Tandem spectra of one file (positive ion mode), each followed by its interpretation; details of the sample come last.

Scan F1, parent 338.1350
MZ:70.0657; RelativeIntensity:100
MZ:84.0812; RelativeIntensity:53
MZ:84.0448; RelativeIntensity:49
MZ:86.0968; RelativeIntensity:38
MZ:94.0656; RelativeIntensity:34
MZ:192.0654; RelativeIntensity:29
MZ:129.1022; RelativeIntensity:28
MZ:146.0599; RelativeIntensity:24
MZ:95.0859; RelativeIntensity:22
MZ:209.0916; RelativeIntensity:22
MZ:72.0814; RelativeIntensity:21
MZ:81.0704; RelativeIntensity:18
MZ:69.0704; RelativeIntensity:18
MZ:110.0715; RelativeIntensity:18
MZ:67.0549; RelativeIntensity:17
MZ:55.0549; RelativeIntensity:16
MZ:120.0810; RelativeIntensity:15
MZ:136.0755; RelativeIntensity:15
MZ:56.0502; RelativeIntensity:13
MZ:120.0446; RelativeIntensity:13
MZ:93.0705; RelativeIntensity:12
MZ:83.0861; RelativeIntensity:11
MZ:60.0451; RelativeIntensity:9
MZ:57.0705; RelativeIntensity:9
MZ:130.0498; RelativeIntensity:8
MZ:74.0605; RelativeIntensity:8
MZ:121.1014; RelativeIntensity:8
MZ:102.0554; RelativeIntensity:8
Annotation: Neutral losses: C5H7NO3 to 209.0916. Formula candidates: C15H20N3O6+ 0.67. The first would be C15H19N3O6 as [M+H]+. Assuming C15H20N3O6+: fragment formulas: 209.0916 C10H13N2O3+, 192.0654 C10H10NO3+, 146.0599 C9H8NO+, 136.0755 C8H10NO+, 130.0498 C5H8NO3+, 129.1022 C6H13N2O+, 121.1014 C9H13+, 120.0810 C8H10N+, 120.0446 C7H6NO+, 110.0715 C5H8N3+, 102.0554 C4H8NO2+, 95.0859 C7H11+, 94.0656 C6H8N+, 93.0705 C7H9+, 86.0968 C5H12N+, 84.0812 C5H10N+, 84.0448 C4H6NO+, 83.0861 C6H11+, 81.0704 C6H9+, 74.0605 C3H8NO+, 72.0814 C4H10N+, 70.0657 C4H8N+, 69.0704 C5H9+, 67.0549 C5H7+, 60.0451 C2H6NO+, 57.0705 C4H9+, 56.0502 C3H6N+, 55.0549 C4H7+. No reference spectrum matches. tR 1.9 min.

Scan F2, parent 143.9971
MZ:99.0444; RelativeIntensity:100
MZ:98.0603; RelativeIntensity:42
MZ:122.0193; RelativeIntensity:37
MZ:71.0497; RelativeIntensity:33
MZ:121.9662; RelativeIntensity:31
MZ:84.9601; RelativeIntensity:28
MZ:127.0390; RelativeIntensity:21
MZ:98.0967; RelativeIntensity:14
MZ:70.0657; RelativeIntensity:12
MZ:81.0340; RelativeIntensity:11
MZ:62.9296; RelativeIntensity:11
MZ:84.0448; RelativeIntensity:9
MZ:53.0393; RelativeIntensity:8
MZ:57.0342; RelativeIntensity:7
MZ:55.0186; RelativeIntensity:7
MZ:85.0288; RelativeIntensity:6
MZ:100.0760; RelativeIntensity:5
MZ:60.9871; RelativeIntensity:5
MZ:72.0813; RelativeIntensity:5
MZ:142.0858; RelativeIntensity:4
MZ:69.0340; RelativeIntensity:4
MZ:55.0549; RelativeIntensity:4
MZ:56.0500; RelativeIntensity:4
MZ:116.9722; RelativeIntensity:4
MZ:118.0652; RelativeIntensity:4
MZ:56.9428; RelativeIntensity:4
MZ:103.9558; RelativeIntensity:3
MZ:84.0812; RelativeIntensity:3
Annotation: Likely inorganic or metal-containing ion. A better scan would help confirm this. tR 7.5 min.

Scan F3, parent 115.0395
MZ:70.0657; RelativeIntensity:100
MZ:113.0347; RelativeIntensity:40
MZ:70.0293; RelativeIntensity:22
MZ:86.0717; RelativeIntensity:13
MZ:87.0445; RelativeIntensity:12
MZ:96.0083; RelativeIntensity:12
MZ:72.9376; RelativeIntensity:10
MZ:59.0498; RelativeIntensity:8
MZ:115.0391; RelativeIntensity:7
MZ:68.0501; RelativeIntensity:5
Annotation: Neutral losses: CO to 87.0445. Low-mass fragments fit 87.0445 C4H7O2+, 70.0293 C3H4NO+, 59.0498 C3H7O+. No confident formula. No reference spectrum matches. tR 0.7 min.

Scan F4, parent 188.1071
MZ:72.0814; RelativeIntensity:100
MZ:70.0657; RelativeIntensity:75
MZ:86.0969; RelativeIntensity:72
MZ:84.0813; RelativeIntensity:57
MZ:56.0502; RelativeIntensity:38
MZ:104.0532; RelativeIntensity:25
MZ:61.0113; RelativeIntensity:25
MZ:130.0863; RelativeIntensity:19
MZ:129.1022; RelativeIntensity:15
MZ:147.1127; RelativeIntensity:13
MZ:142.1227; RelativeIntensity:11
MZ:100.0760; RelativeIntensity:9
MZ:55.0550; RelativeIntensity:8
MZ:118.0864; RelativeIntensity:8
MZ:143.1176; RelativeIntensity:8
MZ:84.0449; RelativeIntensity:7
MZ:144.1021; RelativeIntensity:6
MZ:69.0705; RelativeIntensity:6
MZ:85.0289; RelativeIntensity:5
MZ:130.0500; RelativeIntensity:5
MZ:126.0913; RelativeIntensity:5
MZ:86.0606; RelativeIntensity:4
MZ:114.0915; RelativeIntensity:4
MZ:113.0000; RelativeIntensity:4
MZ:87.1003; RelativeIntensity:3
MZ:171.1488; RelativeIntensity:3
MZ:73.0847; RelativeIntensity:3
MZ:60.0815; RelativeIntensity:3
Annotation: Formula candidates: C12H14NO+ 0.84. Assuming C12H14NO+: fragments: 100.0760 C5H10NO+, 86.0606 C4H8NO+, 84.0813 C5H10N+, 84.0449 C4H6NO+, 72.0814 C4H10N+, 70.0657 C4H8N+, 69.0705 C5H9+, 56.0502 C3H6N+, 55.0550 C4H7+. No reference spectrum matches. tR 0.5 min.

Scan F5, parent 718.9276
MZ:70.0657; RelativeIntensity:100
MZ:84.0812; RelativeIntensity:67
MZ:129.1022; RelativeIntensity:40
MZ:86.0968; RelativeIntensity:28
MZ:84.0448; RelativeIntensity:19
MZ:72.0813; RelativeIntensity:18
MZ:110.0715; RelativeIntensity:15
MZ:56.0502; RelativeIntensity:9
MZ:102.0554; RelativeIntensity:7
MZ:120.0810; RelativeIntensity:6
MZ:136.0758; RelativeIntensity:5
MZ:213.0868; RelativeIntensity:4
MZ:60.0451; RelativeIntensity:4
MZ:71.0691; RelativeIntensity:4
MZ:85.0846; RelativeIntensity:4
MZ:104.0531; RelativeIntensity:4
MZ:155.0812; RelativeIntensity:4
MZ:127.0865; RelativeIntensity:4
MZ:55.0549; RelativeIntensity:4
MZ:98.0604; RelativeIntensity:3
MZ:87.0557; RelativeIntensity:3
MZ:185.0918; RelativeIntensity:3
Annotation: Low-mass fragments fit 120.0810 C8H10N+, 110.0715 C5H8N3+, 102.0554 C4H8NO2+, 86.0968 C5H12N+, 84.0812 C5H10N+, 84.0448 C4H6NO+, 72.0813 C4H10N+, 70.0657 C4H8N+, 56.0502 C3H6N+. No confident formula. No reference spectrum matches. tR 6.2 min.

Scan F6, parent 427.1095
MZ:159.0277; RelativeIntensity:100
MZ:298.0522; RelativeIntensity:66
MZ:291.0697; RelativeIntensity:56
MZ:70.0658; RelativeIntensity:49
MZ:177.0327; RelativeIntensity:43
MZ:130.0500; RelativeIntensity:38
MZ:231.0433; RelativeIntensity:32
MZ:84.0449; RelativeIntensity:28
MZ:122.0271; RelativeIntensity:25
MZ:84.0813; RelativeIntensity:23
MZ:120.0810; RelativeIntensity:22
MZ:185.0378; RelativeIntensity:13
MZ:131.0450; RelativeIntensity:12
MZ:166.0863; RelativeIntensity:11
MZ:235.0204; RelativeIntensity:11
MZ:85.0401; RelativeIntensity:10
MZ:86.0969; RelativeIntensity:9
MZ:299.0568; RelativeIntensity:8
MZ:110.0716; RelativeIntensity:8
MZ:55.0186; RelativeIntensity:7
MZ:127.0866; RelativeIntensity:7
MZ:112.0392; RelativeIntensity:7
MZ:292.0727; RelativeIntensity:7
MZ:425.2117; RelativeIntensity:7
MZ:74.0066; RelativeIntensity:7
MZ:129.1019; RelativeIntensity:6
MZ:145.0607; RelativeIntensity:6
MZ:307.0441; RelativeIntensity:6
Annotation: Low-mass fragments fit 145.0607 C5H9N2O3+, 130.0500 C5H8NO3+, 120.0810 C8H10N+, 112.0392 C5H6NO2+, 86.0969 C5H12N+, 85.0401 C3H5N2O+, 84.0813 C5H10N+, 84.0449 C4H6NO+, 70.0658 C4H8N+, 55.0186 C3H3O+. No confident formula. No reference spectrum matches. tR 0.4 min.

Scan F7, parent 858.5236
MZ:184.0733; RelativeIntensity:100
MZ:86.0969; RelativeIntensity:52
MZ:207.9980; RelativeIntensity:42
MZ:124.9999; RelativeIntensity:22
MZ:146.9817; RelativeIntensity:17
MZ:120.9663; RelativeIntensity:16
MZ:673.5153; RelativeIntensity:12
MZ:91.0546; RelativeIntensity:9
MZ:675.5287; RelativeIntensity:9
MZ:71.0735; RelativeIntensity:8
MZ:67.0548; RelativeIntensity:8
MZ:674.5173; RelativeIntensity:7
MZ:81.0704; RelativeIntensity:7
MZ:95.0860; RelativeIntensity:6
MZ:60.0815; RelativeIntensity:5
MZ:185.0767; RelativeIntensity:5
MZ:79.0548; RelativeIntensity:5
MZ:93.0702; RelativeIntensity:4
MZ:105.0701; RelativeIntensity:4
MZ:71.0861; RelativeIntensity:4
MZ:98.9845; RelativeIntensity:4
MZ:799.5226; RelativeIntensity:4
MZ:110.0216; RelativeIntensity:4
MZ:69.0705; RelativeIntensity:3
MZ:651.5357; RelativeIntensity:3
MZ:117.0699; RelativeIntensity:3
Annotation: Low-mass fragments fit 95.0860 C7H11+, 91.0546 C7H7+, 86.0969 C5H12N+, 81.0704 C6H9+, 79.0548 C6H7+, 67.0548 C5H7+, 60.0815 C3H10N+. No confident formula. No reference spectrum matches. tR 4.4 min.

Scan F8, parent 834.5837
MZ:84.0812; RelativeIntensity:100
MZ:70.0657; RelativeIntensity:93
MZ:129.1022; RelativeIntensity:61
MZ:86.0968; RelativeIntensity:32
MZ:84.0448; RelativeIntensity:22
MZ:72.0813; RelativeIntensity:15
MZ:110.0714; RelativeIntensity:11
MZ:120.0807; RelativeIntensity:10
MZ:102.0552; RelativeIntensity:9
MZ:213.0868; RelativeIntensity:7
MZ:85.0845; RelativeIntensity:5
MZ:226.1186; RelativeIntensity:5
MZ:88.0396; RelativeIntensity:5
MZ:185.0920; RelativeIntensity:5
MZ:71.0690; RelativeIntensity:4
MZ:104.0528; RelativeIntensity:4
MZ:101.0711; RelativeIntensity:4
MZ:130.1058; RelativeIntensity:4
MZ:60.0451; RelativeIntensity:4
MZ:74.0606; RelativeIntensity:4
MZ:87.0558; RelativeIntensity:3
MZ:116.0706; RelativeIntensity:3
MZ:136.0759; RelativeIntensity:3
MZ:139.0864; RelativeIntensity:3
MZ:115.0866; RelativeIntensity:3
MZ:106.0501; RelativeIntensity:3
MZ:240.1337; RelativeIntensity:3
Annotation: Low-mass fragments fit 120.0807 C8H10N+, 110.0714 C5H8N3+, 102.0552 C4H8NO2+, 86.0968 C5H12N+, 84.0812 C5H10N+, 84.0448 C4H6NO+, 72.0813 C4H10N+, 70.0657 C4H8N+. No confident formula. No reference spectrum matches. tR 6.2 min.

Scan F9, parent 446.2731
MZ:446.2718; RelativeIntensity:100; annotation:precursor
MZ:70.0657; RelativeIntensity:58; annotation:C4H8N+
MZ:173.1284; RelativeIntensity:41; annotation:C8H17N2O2+
MZ:72.0814; RelativeIntensity:36; annotation:C4H10N+
MZ:84.0812; RelativeIntensity:28; annotation:C5H10N+
MZ:129.1023; RelativeIntensity:23; annotation:C6H13N2O+
MZ:86.0969; RelativeIntensity:18; annotation:C5H12N+
MZ:84.0449; RelativeIntensity:14; annotation:C4H6NO+
MZ:74.0606; RelativeIntensity:14; annotation:C3H8NO+
MZ:137.0458; RelativeIntensity:13
MZ:101.0713; RelativeIntensity:12; annotation:C4H9N2O+
MZ:175.1188; RelativeIntensity:12; annotation:C6H15N4O2+
MZ:375.2351; RelativeIntensity:11; annotation:C15H31N6O5+
MZ:229.1294; RelativeIntensity:11; annotation:C9H17N4O3+
MZ:112.0872; RelativeIntensity:11; annotation:C5H10N3+
MZ:115.0867; RelativeIntensity:9; annotation:C5H11N2O+
MZ:128.1070; RelativeIntensity:8; annotation:C7H14NO+
MZ:201.1235; RelativeIntensity:6; annotation:C9H17N2O3+
MZ:56.0502; RelativeIntensity:6; annotation:C3H6N+
MZ:116.0709; RelativeIntensity:5; annotation:C5H10NO2+
MZ:60.0563; RelativeIntensity:5
MZ:158.0923; RelativeIntensity:5; annotation:C6H12N3O2+
MZ:102.0554; RelativeIntensity:4; annotation:C4H8NO2+
MZ:187.1080; RelativeIntensity:4; annotation:C8H15N2O3+
MZ:174.1316; RelativeIntensity:4
MZ:132.1021; RelativeIntensity:4; annotation:C6H14NO2+
MZ:160.0753; RelativeIntensity:4; annotation:C10H10NO+
MZ:186.1234; RelativeIntensity:4; annotation:C8H16N3O2+
Annotation: Tentative composition C18H36N7O6+. This ion alone may not settle the call. tR 0.5 min.

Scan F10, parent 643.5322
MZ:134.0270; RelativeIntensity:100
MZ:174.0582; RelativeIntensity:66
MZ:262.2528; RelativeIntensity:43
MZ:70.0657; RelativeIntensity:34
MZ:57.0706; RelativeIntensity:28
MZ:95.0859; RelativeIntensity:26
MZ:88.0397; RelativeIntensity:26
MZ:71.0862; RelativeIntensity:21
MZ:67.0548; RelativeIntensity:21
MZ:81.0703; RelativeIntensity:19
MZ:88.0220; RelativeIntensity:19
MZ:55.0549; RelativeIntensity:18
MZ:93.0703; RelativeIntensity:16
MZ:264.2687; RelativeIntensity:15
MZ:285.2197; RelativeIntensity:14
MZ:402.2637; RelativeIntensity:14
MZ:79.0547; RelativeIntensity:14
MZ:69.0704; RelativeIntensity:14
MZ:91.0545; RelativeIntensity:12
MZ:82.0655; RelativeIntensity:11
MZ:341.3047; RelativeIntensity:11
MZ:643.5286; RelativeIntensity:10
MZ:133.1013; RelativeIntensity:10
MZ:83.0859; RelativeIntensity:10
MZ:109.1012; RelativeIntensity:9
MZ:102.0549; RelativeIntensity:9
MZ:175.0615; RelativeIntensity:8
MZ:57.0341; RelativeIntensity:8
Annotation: Low-mass fragments fit 133.1013 C10H13+, 109.1012 C8H13+, 102.0549 C4H8NO2+, 95.0859 C7H11+, 93.0703 C7H9+, 91.0545 C7H7+, 88.0397 C3H6NO2+, 83.0859 C6H11+, 82.0655 C5H8N+, 81.0703 C6H9+, 79.0547 C6H7+, 71.0862 C5H11+, 70.0657 C4H8N+, 69.0704 C5H9+, 67.0548 C5H7+, 57.0706 C4H9+, 57.0341 C3H5O+, 55.0549 C4H7+. No confident formula. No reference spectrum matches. tR 4.6 min.

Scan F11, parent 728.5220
MZ:184.0733; RelativeIntensity:100; annotation:C5H15NO4P+
MZ:86.0969; RelativeIntensity:75; annotation:C5H12N+
MZ:667.4857; RelativeIntensity:35
MZ:146.9817; RelativeIntensity:26
MZ:543.4943; RelativeIntensity:23
MZ:339.2889; RelativeIntensity:20; annotation:C21H39O3+
MZ:124.9998; RelativeIntensity:19; annotation:C2H6O4P+
MZ:668.4898; RelativeIntensity:15
MZ:71.0735; RelativeIntensity:13
MZ:726.5599; RelativeIntensity:11
MZ:67.0548; RelativeIntensity:10; annotation:C5H7+
MZ:87.1002; RelativeIntensity:9
MZ:81.0704; RelativeIntensity:8; annotation:C6H9+
MZ:69.0705; RelativeIntensity:8; annotation:C5H9+
MZ:95.0859; RelativeIntensity:7; annotation:C7H11+
MZ:55.0550; RelativeIntensity:7; annotation:C4H7+
MZ:57.0706; RelativeIntensity:7; annotation:C4H9+
MZ:60.0815; RelativeIntensity:6; annotation:C3H10N+
MZ:544.4987; RelativeIntensity:6
MZ:57.0342; RelativeIntensity:5; annotation:C3H5O+
MZ:83.0859; RelativeIntensity:5; annotation:C6H11+
MZ:79.0548; RelativeIntensity:5; annotation:C6H7+
MZ:93.0702; RelativeIntensity:5; annotation:C7H9+
MZ:71.0861; RelativeIntensity:4; annotation:C5H11+
MZ:185.0767; RelativeIntensity:4
MZ:542.4891; RelativeIntensity:4
MZ:121.1010; RelativeIntensity:4; annotation:C9H13+
MZ:97.1016; RelativeIntensity:4
Annotation: Probably PC 32:3, C40H74NO8P, as [M+H]+. tR 3.6 min.

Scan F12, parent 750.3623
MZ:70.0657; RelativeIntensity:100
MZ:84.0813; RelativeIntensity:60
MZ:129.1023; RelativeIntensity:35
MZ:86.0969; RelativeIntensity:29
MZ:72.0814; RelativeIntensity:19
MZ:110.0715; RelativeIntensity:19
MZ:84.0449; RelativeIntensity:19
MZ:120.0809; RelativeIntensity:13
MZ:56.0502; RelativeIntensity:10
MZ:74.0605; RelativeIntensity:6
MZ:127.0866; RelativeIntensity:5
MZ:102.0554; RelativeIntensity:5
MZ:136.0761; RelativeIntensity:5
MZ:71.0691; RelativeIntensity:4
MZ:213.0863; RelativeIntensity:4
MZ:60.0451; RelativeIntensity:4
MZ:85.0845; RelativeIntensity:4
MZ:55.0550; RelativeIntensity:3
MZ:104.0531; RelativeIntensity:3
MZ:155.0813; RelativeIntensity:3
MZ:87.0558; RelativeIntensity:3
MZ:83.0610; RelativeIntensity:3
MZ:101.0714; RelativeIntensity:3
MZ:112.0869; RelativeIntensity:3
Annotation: Low-mass fragments fit 120.0809 C8H10N+, 110.0715 C5H8N3+, 102.0554 C4H8NO2+, 86.0969 C5H12N+, 84.0813 C5H10N+, 84.0449 C4H6NO+, 74.0605 C3H8NO+, 72.0814 C4H10N+, 70.0657 C4H8N+, 56.0502 C3H6N+. No confident formula. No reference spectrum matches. tR 6.1 min.

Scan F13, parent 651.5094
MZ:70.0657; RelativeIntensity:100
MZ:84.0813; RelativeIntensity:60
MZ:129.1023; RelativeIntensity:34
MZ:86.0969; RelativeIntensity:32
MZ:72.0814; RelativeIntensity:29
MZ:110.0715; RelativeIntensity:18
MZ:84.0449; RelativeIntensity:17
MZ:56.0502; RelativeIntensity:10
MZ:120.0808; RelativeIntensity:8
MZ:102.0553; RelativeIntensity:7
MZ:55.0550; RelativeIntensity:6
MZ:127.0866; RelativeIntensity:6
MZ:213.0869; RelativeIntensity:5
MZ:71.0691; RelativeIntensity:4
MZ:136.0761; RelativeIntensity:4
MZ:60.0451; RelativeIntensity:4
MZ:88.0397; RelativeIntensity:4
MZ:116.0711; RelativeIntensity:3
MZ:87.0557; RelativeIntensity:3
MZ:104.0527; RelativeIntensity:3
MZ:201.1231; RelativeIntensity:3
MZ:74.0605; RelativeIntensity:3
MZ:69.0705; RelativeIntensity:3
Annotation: Low-mass fragments fit 120.0808 C8H10N+, 110.0715 C5H8N3+, 102.0553 C4H8NO2+, 86.0969 C5H12N+, 84.0813 C5H10N+, 84.0449 C4H6NO+, 72.0814 C4H10N+, 70.0657 C4H8N+, 56.0502 C3H6N+, 55.0550 C4H7+. Formula candidates: C41H67N2O4+ 0.09. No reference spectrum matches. tR 6.1 min.

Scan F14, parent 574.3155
MZ:184.0733; RelativeIntensity:100; annotation:C5H15NO4P+
MZ:104.1073; RelativeIntensity:71; annotation:C5H14NO+
MZ:86.0969; RelativeIntensity:49; annotation:C5H12N+
MZ:124.9998; RelativeIntensity:28; annotation:C2H6O4P+
MZ:60.0815; RelativeIntensity:15; annotation:C3H10N+
MZ:98.9846; RelativeIntensity:9; annotation:H4O4P+
MZ:572.3692; RelativeIntensity:8
MZ:185.0768; RelativeIntensity:7
MZ:389.3037; RelativeIntensity:6
MZ:88.0397; RelativeIntensity:6; annotation:C3H6NO2+
MZ:71.0735; RelativeIntensity:6
MZ:67.0549; RelativeIntensity:4; annotation:C5H7+
MZ:91.0545; RelativeIntensity:4; annotation:C7H7+
MZ:81.0704; RelativeIntensity:4; annotation:C6H9+
MZ:105.1104; RelativeIntensity:4
MZ:105.0700; RelativeIntensity:3
MZ:87.1002; RelativeIntensity:3
MZ:95.0859; RelativeIntensity:3
MZ:93.0701; RelativeIntensity:3
MZ:106.0501; RelativeIntensity:3
Annotation: Ion C28H49NO9P+, likely [M+H]+ of C28H48NO9P; structure open. tR 3.0 min.

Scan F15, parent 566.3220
MZ:104.1073; RelativeIntensity:100; annotation:C5H14NO+
MZ:184.0732; RelativeIntensity:39
MZ:86.0969; RelativeIntensity:37; annotation:C5H12N+
MZ:124.9998; RelativeIntensity:14
MZ:423.3829; RelativeIntensity:13
MZ:507.2483; RelativeIntensity:11; annotation:C25H41NaO7P+
MZ:60.0815; RelativeIntensity:10; annotation:C3H10N+
MZ:146.9818; RelativeIntensity:7; annotation:C2H5NaO4P+
MZ:81.0703; RelativeIntensity:6; annotation:C6H9+
MZ:424.3871; RelativeIntensity:6
MZ:69.0705; RelativeIntensity:6; annotation:C5H9+
MZ:62.0607; RelativeIntensity:5; annotation:C2H8NO+
MZ:566.3206; RelativeIntensity:5; annotation:precursor
MZ:105.1105; RelativeIntensity:5
MZ:55.0549; RelativeIntensity:5; annotation:C4H7+
MZ:67.0548; RelativeIntensity:5; annotation:C5H7+
MZ:95.0859; RelativeIntensity:5; annotation:C7H11+
MZ:57.0706; RelativeIntensity:5; annotation:C4H9+
MZ:564.4395; RelativeIntensity:4
MZ:71.0735; RelativeIntensity:4
MZ:98.9844; RelativeIntensity:4
MZ:83.0860; RelativeIntensity:4; annotation:C6H11+
MZ:71.0861; RelativeIntensity:4
MZ:509.2616; RelativeIntensity:3
Annotation: Ion C28H50NNaO7P+, likely [M+Na]+ of C28H50NO7P; structure open. Class: Glycerophospholipids. tR 3.3 min.

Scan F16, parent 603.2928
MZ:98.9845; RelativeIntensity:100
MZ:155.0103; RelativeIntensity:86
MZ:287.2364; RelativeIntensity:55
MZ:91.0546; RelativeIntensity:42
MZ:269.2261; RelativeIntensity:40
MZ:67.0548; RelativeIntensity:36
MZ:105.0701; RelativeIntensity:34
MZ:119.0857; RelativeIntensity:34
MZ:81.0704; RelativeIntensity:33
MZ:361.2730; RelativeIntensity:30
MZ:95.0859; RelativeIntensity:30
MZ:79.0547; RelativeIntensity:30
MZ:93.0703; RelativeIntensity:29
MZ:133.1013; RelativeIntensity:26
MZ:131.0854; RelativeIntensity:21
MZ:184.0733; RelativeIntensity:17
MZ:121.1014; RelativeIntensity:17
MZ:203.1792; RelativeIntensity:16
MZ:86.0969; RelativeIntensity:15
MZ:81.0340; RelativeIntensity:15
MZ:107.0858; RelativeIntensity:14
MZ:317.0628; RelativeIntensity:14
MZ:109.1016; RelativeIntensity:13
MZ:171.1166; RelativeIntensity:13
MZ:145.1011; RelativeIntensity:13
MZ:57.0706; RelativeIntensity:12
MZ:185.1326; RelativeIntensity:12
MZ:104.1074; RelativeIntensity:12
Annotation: Low-mass fragments fit 171.1166 C13H15+, 145.1011 C11H13+, 133.1013 C10H13+, 131.0854 C10H11+, 121.1014 C9H13+, 119.0857 C9H11+, 109.1016 C8H13+, 107.0858 C8H11+, 105.0701 C8H9+, 104.1074 C5H14NO+, 95.0859 C7H11+, 93.0703 C7H9+, 91.0546 C7H7+, 86.0969 C5H12N+, 81.0704 C6H9+, 81.0340 C5H5O+, 79.0547 C6H7+, 67.0548 C5H7+, 57.0706 C4H9+. No confident formula. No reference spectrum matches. tR 3.0 min.

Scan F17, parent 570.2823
MZ:88.0398; RelativeIntensity:100; annotation:C3H6NO2+
MZ:465.2353; RelativeIntensity:87
MZ:483.2459; RelativeIntensity:70
MZ:98.9845; RelativeIntensity:61; annotation:H4O4P+
MZ:124.9374; RelativeIntensity:55
MZ:385.2734; RelativeIntensity:53
MZ:67.0548; RelativeIntensity:49; annotation:C5H7+
MZ:84.0813; RelativeIntensity:47; annotation:C5H10N+
MZ:106.0502; RelativeIntensity:43; annotation:C3H8NO3+
MZ:91.0547; RelativeIntensity:43; annotation:C7H7+
MZ:93.0703; RelativeIntensity:38; annotation:C7H9+
MZ:60.0451; RelativeIntensity:36; annotation:C2H6NO+
MZ:570.2760; RelativeIntensity:35
MZ:104.1075; RelativeIntensity:34; annotation:C5H14NO+
MZ:81.0705; RelativeIntensity:34; annotation:C6H9+
MZ:70.0657; RelativeIntensity:33; annotation:C4H8N+
MZ:79.0547; RelativeIntensity:32; annotation:C6H7+
MZ:129.1021; RelativeIntensity:32
MZ:86.0968; RelativeIntensity:31; annotation:C5H12N+
MZ:184.0728; RelativeIntensity:28; annotation:C5H15NO4P+
MZ:95.0859; RelativeIntensity:24; annotation:C7H11+
MZ:105.0701; RelativeIntensity:23; annotation:C8H9+
MZ:117.0700; RelativeIntensity:22; annotation:C9H9+
MZ:466.2386; RelativeIntensity:20
MZ:119.0857; RelativeIntensity:18; annotation:C9H11+
MZ:207.9981; RelativeIntensity:18
MZ:69.0704; RelativeIntensity:16; annotation:C5H9+
MZ:55.0548; RelativeIntensity:16; annotation:C4H7+
Annotation: Probably LPS 22:6, C28H44NO9P, as [M+H]+. tR 5.7 min.

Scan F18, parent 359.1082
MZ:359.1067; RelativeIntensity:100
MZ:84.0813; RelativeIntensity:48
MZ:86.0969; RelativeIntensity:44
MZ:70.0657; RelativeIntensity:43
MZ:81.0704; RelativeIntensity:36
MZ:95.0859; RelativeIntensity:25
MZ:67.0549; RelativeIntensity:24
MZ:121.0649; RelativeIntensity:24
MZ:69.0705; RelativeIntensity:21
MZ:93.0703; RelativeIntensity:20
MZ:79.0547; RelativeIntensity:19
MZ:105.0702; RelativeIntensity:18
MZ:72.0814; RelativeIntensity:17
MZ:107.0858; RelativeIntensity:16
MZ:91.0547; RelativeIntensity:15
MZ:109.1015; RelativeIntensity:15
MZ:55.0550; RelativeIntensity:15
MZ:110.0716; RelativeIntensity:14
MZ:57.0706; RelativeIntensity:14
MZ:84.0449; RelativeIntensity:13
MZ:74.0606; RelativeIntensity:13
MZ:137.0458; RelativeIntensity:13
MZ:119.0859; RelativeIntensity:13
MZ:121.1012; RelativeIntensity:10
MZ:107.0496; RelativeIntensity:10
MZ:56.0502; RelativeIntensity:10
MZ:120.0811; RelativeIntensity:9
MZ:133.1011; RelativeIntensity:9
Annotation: Formula candidates: C14H19N2O9+ 0.74. The first would be C14H18N2O9 as [M+H]+. Assuming C14H19N2O9+: main product ions: 133.1011 C10H13+, 121.1012 C9H13+, 121.0649 C8H9O+, 120.0811 C8H10N+, 119.0859 C9H11+, 109.1015 C8H13+, 107.0858 C8H11+, 107.0496 C7H7O+, 105.0702 C8H9+, 95.0859 C7H11+, 93.0703 C7H9+, 91.0547 C7H7+, 86.0969 C5H12N+, 84.0813 C5H10N+, 84.0449 C4H6NO+, 81.0704 C6H9+, 79.0547 C6H7+, 74.0606 C3H8NO+, 72.0814 C4H10N+, 70.0657 C4H8N+, 69.0705 C5H9+, 67.0549 C5H7+, 57.0706 C4H9+, 56.0502 C3H6N+, 55.0550 C4H7+. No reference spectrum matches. tR 2.5 min.

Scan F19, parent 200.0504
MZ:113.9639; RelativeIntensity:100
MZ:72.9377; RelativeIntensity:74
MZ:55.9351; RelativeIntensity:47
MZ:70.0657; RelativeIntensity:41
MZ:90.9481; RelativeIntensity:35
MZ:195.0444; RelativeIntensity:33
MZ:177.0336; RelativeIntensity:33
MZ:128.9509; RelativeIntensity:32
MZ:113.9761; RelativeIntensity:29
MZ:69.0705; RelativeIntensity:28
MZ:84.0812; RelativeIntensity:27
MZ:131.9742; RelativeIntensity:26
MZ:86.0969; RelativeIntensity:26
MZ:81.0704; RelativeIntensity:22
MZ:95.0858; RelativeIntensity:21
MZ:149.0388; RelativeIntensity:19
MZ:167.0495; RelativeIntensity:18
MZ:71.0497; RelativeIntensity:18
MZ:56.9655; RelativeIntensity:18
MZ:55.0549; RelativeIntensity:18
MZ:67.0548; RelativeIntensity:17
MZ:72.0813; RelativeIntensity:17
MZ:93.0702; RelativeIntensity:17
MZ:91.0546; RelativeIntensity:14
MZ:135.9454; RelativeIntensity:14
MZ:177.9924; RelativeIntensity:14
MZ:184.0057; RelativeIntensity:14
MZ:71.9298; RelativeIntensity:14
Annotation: Low-mass fragments fit 84.0812 C5H10N+, 81.0704 C6H9+, 71.0497 C4H7O+, 70.0657 C4H8N+, 69.0705 C5H9+, 67.0548 C5H7+, 55.0549 C4H7+. No confident formula. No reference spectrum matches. tR 1.5 min.

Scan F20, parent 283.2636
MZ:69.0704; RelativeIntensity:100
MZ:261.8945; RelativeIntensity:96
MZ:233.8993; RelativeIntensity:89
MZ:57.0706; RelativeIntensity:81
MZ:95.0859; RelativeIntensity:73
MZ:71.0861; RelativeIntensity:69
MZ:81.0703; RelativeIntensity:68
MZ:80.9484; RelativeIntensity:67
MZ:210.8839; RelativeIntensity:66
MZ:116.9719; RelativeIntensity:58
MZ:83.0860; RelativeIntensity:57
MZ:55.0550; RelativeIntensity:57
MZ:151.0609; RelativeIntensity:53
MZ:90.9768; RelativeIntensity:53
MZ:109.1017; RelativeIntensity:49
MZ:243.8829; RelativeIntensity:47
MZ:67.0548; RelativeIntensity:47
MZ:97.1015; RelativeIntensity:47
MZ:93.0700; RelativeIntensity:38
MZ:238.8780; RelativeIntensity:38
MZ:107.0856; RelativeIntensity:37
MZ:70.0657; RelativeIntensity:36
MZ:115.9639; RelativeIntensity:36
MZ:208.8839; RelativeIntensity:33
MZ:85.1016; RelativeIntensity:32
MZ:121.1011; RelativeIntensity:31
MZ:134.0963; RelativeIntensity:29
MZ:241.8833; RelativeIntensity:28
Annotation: Low-mass fragments fit 109.1017 C8H13+, 97.1015 C7H13+, 95.0859 C7H11+, 85.1016 C6H13+, 83.0860 C6H11+, 81.0703 C6H9+, 71.0861 C5H11+, 70.0657 C4H8N+, 69.0704 C5H9+, 67.0548 C5H7+, 57.0706 C4H9+, 55.0550 C4H7+. No confident formula. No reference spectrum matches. tR 5.8 min.

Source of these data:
Species: Mus musculus
Mass spectrometer: Q Exactive Plus
Preparation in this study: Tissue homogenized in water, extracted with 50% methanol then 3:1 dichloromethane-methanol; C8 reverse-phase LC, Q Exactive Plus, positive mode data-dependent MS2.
Run details: treatment: vehicle; time: 10 days of treatment; health: acute Chagas disease (T. cruzi infected); intestine segment position: A; material: large intestine tissue
Dataset: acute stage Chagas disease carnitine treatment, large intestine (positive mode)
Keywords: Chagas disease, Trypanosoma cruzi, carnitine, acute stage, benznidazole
